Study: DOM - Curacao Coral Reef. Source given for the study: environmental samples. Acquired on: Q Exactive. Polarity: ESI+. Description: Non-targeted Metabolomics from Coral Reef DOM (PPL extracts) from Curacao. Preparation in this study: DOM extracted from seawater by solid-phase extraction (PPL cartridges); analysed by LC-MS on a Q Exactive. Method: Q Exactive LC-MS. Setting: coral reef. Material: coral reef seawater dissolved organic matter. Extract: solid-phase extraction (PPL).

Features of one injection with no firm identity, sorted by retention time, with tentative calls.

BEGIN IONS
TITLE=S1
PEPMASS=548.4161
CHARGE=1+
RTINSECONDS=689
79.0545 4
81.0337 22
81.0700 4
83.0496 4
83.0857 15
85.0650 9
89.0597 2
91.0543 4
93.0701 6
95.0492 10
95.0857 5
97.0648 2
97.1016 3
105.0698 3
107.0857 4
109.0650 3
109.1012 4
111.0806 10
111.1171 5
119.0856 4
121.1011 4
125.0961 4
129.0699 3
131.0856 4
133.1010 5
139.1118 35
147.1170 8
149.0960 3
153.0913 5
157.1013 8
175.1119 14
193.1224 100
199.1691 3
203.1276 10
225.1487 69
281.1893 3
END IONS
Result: Ion formula probably C29H58NO8+. Another ion of the same compound would help confirm this. Confidence 0.62.
Peaks: 81.0337 C5H5O+ | 83.0496 C5H7O+ | 83.0857 C6H11+ | 85.0650 C5H9O+ | 91.0543 C7H7+ | 93.0701 C7H9+ | 95.0492 C6H7O+ | 95.0857 C7H11+ | 107.0857 C8H11+ | 111.0806 C7H11O+ | 111.1171 C8H15+ | 131.0856 C10H11+ | 133.1010 C10H13+ | 139.1118 C9H15O+ | 147.1170 C11H15+ | 153.0913 C9H13O2+ | 157.1013 C12H13+ | 175.1119 C12H15O+ | 193.1224 C12H17O2+ | 203.1276 C10H19O4+ | 225.1487 C13H21O3+

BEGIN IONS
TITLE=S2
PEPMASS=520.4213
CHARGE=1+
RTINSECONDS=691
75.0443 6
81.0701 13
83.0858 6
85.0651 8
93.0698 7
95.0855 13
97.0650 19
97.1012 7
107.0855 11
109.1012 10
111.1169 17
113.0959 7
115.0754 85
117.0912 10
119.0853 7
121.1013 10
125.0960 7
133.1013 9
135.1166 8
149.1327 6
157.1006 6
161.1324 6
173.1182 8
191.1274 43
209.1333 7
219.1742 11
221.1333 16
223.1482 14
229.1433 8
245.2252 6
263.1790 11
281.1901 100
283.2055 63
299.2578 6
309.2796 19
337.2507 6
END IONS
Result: Likely formula C28H54O7 ([M+NH4]+, ion C28H58NO7+). This scan alone may not settle the call. Confidence 0.89.
Peaks: 75.0443 C3H7O2+ | 81.0701 C6H9+ | 83.0858 C6H11+ | 85.0651 C5H9O+ | 93.0698 C7H9+ | 95.0855 C7H11+ | 97.0650 C6H9O+ | 97.1012 C7H13+ | 107.0855 C8H11+ | 109.1012 C8H13+ | 111.1169 C8H15+ | 113.0959 C7H13O+ | 115.0754 C6H11O2+ | 117.0912 C6H13O2+ | 119.0853 C9H11+ | 121.1013 C9H13+ | 125.0960 C8H13O+ | 133.1013 C10H13+ | 135.1166 C10H15+ | 149.1327 C11H17+ | 157.1006 C12H13+ | 161.1324 C12H17+ | 173.1182 C9H17O3+ | 191.1274 C9H19O4+ | 209.1333 C16H17+ | 219.1742 C15H23O+ | 221.1333 C17H17+ | 223.1482 C17H19+ | 229.1433 C12H21O4+ | 263.1790 C20H23+ | 281.1901 C20H25O+ | 283.2055 C20H27O+ | 299.2578 C18H35O3+

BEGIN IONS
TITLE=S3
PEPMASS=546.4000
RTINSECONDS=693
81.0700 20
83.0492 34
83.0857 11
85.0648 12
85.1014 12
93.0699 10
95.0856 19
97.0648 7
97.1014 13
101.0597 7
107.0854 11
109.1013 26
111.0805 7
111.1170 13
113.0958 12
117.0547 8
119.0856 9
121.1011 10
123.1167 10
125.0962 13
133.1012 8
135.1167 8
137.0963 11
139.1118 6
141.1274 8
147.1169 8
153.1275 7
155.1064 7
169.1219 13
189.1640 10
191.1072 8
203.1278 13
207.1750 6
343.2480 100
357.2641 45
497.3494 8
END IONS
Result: Ion formula probably C29H56NO8+. Confidence 0.54.
Peaks: 81.0700 C6H9+ | 83.0492 C5H7O+ | 83.0857 C6H11+ | 85.0648 C5H9O+ | 85.1014 C6H13+ | 93.0699 C7H9+ | 95.0856 C7H11+ | 97.0648 C6H9O+ | 97.1014 C7H13+ | 101.0597 C5H9O2+ | 107.0854 C8H11+ | 109.1013 C8H13+ | 111.0805 C7H11O+ | 111.1170 C8H15+ | 113.0958 C7H13O+ | 117.0547 C5H9O3+ | 119.0856 C9H11+ | 121.1011 C9H13+ | 123.1167 C9H15+ | 125.0962 C8H13O+ | 133.1012 C10H13+ | 135.1167 C10H15+ | 137.0963 C9H13O+ | 139.1118 C9H15O+ | 141.1274 C9H17O+ | 147.1169 C11H15+ | 153.1275 C10H17O+ | 155.1064 C9H15O2+ | 169.1219 C10H17O2+ | 189.1640 C14H21+ | 191.1072 C12H15O2+ | 203.1278 C10H19O4+ | 207.1750 C14H23O+ | 343.2480 C19H35O5+ | 357.2641 C20H37O5+

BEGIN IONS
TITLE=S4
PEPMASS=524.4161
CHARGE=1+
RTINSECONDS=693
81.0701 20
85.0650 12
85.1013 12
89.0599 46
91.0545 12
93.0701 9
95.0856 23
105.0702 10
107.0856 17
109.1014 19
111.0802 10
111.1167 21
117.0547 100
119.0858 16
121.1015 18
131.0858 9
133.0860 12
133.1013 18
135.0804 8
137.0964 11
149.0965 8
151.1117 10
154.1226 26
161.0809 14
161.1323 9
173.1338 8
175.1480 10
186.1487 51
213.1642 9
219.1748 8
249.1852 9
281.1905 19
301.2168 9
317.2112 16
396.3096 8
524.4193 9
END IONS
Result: Ion formula probably C27H58NO8+. Another ion of the same compound would help confirm this. Confidence 0.78.
Peaks: 81.0701 C6H9+ | 85.0650 C5H9O+ | 85.1013 C6H13+ | 91.0545 C7H7+ | 93.0701 C7H9+ | 95.0856 C7H11+ | 105.0702 C8H9+ | 107.0856 C8H11+ | 109.1014 C8H13+ | 111.0802 C7H11O+ | 111.1167 C8H15+ | 117.0547 C5H9O3+ | 119.0858 C9H11+ | 121.1015 C9H13+ | 131.0858 C10H11+ | 133.1013 C10H13+ | 135.0804 C9H11O+ | 137.0964 C9H13O+ | 149.0965 C10H13O+ | 151.1117 C10H15O+ | 154.1226 C9H16NO+ | 161.0809 C7H13O4+ | 161.1323 C12H17+ | 175.1480 C13H19+ | 186.1487 C10H20NO2+ | 213.1642 C16H21+ | 219.1748 C15H23O+ | 249.1852 C16H25O2+ | 281.1905 C20H25O+ | 524.4193 precursor

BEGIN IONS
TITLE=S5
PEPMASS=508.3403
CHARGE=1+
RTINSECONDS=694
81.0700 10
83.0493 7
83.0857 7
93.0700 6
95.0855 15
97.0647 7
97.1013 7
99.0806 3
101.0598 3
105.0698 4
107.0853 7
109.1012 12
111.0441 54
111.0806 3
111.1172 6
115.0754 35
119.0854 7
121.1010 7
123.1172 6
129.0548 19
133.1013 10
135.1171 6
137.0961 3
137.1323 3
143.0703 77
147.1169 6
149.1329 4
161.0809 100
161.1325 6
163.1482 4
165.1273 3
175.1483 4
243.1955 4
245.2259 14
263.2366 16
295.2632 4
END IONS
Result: Ion formula probably C27H51KNO5+. Another ion of the same compound would help confirm this. Confidence 0.89.
Peaks: 81.0700 C6H9+ | 83.0493 C5H7O+ | 83.0857 C6H11+ | 93.0700 C7H9+ | 95.0855 C7H11+ | 97.0647 C6H9O+ | 97.1013 C7H13+ | 105.0698 C8H9+ | 107.0853 C8H11+ | 109.1012 C8H13+ | 111.0441 C6H7O2+ | 111.1172 C8H15+ | 115.0754 C6H11O2+ | 119.0854 C9H11+ | 121.1010 C9H13+ | 123.1172 C9H15+ | 129.0548 C6H9O3+ | 133.1013 C10H13+ | 135.1171 C10H15+ | 143.0703 C7H11O3+ | 147.1169 C11H15+ | 149.1329 C11H17+ | 161.0809 C7H13O4+ | 161.1325 C12H17+ | 245.2259 C18H29+ | 263.2366 C18H31O+ | 295.2632 C19H35O2+

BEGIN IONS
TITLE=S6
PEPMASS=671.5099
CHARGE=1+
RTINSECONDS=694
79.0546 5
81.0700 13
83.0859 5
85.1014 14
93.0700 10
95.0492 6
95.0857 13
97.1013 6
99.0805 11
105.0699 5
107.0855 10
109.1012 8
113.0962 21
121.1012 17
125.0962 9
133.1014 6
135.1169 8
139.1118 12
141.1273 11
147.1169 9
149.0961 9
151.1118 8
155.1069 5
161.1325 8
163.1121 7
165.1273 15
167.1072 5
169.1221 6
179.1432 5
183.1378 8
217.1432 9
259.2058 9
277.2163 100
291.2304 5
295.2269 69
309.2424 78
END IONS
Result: Tentative formulas, best first: C38H71O9+ (score 0.85, explains 100%). If right, neutral C38H70O9, [M+H]+. If C38H71O9+: fragments: 309.2424 C19H33O3+, 295.2269 C18H31O3+, 277.2163 C18H29O2+, 259.2058 C18H27O+, 217.1432 C11H21O4+, 183.1378 C11H19O2+, 179.1432 C12H19O+, 169.1221 C10H17O2+, 167.1072 C10H15O2+, 165.1273 C11H17O+, 163.1121 C11H15O+, 161.1325 C12H17+, 155.1069 C9H15O2+, 151.1118 C10H15O+, 149.0961 C10H13O+, 147.1169 C11H15+, 141.1273 C9H17O+, 139.1118 C9H15O+, 135.1169 C10H15+, 133.1014 C10H13+, 125.0962 C8H13O+, 121.1012 C9H13+, 113.0962 C7H13O+, 109.1012 C8H13+, 107.0855 C8H11+, 105.0699 C8H9+, 99.0805 C6H11O+, 97.1013 C7H13+, 95.0857 C7H11+, 95.0492 C6H7O+, 93.0700 C7H9+, 85.1014 C6H13+, 83.0859 C6H11+, 81.0700 C6H9+, 79.0546 C6H7+.

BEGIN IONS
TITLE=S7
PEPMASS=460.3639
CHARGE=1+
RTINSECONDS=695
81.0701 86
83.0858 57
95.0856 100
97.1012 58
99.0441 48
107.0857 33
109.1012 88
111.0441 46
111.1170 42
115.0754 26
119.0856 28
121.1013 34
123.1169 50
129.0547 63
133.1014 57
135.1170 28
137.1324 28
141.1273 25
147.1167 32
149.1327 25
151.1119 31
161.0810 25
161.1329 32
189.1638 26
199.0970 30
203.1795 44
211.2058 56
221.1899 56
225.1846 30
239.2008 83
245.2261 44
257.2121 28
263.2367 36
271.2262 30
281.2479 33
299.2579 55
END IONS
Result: Ion formula probably C25H50NO6+. Confidence 0.84.
Peaks: 81.0701 C6H9+ | 83.0858 C6H11+ | 95.0856 C7H11+ | 97.1012 C7H13+ | 99.0441 C5H7O2+ | 107.0857 C8H11+ | 109.1012 C8H13+ | 111.0441 C6H7O2+ | 111.1170 C8H15+ | 115.0754 C6H11O2+ | 119.0856 C9H11+ | 121.1013 C9H13+ | 123.1169 C9H15+ | 129.0547 C6H9O3+ | 133.1014 C10H13+ | 135.1170 C10H15+ | 137.1324 C10H17+ | 141.1273 C9H17O+ | 147.1167 C11H15+ | 149.1327 C11H17+ | 151.1119 C10H15O+ | 161.0810 C7H13O4+ | 161.1329 C12H17+ | 189.1638 C14H21+ | 199.0970 C10H15O4+ | 203.1795 C15H23+ | 211.2058 C14H27O+ | 221.1899 C15H25O+ | 225.1846 C14H25O2+ | 239.2008 C15H27O2+ | 245.2261 C18H29+ | 257.2121 C15H29O3+ | 271.2262 C16H31O3+ | 281.2479 C18H33O2+ | 299.2579 C18H35O3+

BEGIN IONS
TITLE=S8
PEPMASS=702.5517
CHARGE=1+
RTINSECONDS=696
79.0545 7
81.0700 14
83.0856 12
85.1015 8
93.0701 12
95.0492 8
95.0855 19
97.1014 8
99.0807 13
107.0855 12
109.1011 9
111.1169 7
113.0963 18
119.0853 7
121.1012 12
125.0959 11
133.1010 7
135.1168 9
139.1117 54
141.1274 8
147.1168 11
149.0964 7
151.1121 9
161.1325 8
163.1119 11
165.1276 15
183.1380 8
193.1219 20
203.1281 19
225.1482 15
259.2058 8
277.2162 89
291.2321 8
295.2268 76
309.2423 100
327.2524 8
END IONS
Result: Tentative formulas, best first: C39H76NO9+ (score 0.87, explains 100%). If right, neutral C39H75NO9, [M+H]+. If C39H76NO9+: fragment formulas: 327.2524 C19H35O4+, 309.2423 C19H33O3+, 295.2268 C18H31O3+, 291.2321 C19H31O2+, 277.2162 C18H29O2+, 259.2058 C18H27O+, 225.1482 C13H21O3+, 203.1281 C10H19O4+, 193.1219 C12H17O2+, 183.1380 C11H19O2+, 165.1276 C11H17O+, 163.1119 C11H15O+, 161.1325 C12H17+, 151.1121 C10H15O+, 149.0964 C10H13O+, 147.1168 C11H15+, 141.1274 C9H17O+, 139.1117 C9H15O+, 135.1168 C10H15+, 133.1010 C10H13+, 125.0959 C8H13O+, 121.1012 C9H13+, 119.0853 C9H11+, 113.0963 C7H13O+, 111.1169 C8H15+, 109.1011 C8H13+, 107.0855 C8H11+, 99.0807 C6H11O+, 97.1014 C7H13+, 95.0855 C7H11+, 95.0492 C6H7O+, 93.0701 C7H9+, 85.1015 C6H13+, 83.0856 C6H11+, 81.0700 C6H9+, 79.0545 C6H7+.
